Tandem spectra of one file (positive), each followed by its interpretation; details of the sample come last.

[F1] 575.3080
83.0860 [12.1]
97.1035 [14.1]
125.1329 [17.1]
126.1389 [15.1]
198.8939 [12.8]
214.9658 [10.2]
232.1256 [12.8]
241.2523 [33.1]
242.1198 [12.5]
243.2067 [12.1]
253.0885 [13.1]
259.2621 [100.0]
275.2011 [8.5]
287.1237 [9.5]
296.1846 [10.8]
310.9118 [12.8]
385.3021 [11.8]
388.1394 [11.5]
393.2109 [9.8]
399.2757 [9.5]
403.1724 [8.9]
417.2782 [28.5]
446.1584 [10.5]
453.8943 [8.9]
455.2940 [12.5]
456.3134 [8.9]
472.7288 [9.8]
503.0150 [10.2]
By mass alone: 125.1329 C9H17+, 83.0860 C6H11+. No confident formula. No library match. It comes off at 3.5 min.

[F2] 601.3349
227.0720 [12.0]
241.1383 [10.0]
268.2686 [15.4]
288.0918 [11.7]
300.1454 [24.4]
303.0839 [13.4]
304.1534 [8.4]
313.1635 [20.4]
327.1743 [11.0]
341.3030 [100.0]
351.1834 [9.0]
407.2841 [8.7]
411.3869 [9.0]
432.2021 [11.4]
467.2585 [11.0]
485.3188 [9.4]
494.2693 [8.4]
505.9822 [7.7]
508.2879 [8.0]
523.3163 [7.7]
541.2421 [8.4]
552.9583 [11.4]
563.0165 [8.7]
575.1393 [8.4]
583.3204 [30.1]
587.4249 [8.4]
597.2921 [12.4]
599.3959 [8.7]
Probably LPI 18:0, C27H53O12P, as [M+H]+. (p = 0.74). It comes off at 4.7 min.
Peaks:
  583.3204 = C27H52O11P+
  485.3188 = C23H50O8P+
  411.3869 = C26H51O3+
  407.2841 = C24H39O5+
  341.3030 = C21H41O3+
  313.1635 = C16H25O6+
  227.0720 = C14H11O3+

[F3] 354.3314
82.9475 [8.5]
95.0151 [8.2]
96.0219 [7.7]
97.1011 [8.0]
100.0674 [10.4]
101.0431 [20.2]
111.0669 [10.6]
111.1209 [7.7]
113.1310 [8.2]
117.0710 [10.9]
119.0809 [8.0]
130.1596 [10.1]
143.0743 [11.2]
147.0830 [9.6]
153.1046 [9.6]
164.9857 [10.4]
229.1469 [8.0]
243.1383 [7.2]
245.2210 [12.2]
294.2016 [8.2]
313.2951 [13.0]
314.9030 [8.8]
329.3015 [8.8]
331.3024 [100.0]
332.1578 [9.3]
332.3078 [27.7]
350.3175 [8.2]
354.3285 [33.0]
By mass alone: 130.1596 C8H20N+, 113.1310 C8H17+, 97.1011 C7H13+. No confident formula. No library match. It comes off at 4.9 min.

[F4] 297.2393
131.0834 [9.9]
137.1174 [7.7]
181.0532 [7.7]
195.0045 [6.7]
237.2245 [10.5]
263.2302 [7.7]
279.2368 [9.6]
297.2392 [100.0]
Tentative composition C18H33O3+. A better scan would help confirm this. It comes off at 4.9 min.

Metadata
Organism: Homo sapiens
MS platform: maXis
Preparation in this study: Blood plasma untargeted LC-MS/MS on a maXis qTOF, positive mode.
Sample metadata: method: LC-MS/MS positive mode maXis; clinical group: after antibiotics; material: blood plasma; treatment: probe drugs (omeprazole, dextromethorphan, caffeine, midazolam); time: 300 min after dosing
Title: INN - Drug Metabolism Blood
Tags: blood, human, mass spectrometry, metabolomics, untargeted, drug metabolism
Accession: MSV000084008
